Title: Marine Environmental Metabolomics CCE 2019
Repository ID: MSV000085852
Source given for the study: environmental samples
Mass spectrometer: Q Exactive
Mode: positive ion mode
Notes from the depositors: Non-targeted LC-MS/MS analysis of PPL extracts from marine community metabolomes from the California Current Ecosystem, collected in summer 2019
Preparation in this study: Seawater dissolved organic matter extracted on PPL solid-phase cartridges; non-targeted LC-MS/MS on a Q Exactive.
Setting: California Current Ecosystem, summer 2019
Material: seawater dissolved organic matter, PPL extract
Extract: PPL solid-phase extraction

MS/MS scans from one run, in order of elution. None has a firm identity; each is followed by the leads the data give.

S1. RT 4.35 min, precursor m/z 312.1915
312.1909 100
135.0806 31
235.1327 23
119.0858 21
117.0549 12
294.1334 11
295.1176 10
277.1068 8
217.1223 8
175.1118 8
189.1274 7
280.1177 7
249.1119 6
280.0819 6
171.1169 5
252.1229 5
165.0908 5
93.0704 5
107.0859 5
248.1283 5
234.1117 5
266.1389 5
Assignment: Best ion formula, uncertain: C15H26N3O4+. This spectrum alone may not be enough to confirm it. Confidence 0.62.
Peak formulas, by exact mass: 93.0704: C7H9+ | 107.0859: C8H11+ | 117.0549: C5H9O3+ | 119.0858: C9H11+ | 135.0806: C9H11O+ | 165.0908: C10H13O2+ | 171.1169: C13H15+ | 175.1118: C12H15O+ | 189.1274: C13H17O+ | 217.1223: C14H17O2+ (CH9N3O2 lost) | 235.1327: C14H19O3+ (CH7N3O lost) | 248.1283: C14H18NO3+ (CH8N2O lost) | 252.1229: C13H18NO4+ (C2H8N2 lost) | 266.1389: C14H20NO4+ (CH6N2 lost) | 312.1909: precursor
Ranked candidates for C15H25N3O4 [M+H]+: 10% Val-pro-pro, CC(C)C(N)C(=O)N1CCCC1C(=O)N1CCCC1C(=O)O | 7% Pro-Val-Pro, CC(C)C(NC(=O)C1CCCN1)C(=O)N1CCCC1C(=O)O | 83% not listed

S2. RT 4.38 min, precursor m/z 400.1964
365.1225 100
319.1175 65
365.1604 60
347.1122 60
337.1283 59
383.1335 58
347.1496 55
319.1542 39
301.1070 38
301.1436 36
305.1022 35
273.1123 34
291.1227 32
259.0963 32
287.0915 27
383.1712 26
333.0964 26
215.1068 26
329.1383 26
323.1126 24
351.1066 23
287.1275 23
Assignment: Ion C19H30NO8+, likely [M+NH4]+ of C19H26O8; structure open. Confidence 0.96.
Peak formulas, by exact mass: 215.1068: C14H15O2+ | 273.1123: C16H17O4+ | 287.0915: C16H15O5+ | 287.1275: C17H19O4+ | 291.1227: C16H19O5+ | 301.1070: C17H17O5+ (C2H13NO3 lost) | 301.1436: C18H21O4+ (CH9NO4 lost) | 305.1022: C16H17O6+ (C3H13NO2 lost) | 319.1175: C17H19O6+ (C2H11NO2 lost) | 319.1542: C18H23O5+ (CH7NO3 lost) | 323.1126: C16H19O7+ (C3H11NO lost) | 329.1383: C19H21O5+ (H9NO3 lost) | 337.1283: C17H21O7+ (C2H9NO lost) | 347.1496: C19H23O6+ (2 H2O + NH3 lost) | 365.1604: C19H25O7+ (H2O + NH3 lost) | 383.1712: C19H27O8+ (NH3 lost)

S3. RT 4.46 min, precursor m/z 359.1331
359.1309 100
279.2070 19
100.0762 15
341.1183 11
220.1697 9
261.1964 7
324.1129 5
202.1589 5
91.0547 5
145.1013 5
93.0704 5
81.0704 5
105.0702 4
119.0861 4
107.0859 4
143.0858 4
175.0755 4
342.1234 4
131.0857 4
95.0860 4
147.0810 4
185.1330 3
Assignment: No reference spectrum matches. No confident formula. Low-mass fragments fit 143.0858 C11H11+, 131.0857 C10H11+, 119.0861 C9H11+, 107.0859 C8H11+, 105.0702 C8H9+, 100.0762 C5H10NO+, 95.0860 C7H11+, 93.0704 C7H9+, 91.0547 C7H7+, 81.0704 C6H9+. Commonly read as 91.0547 (benzyl or tropylium), though other structures fit.
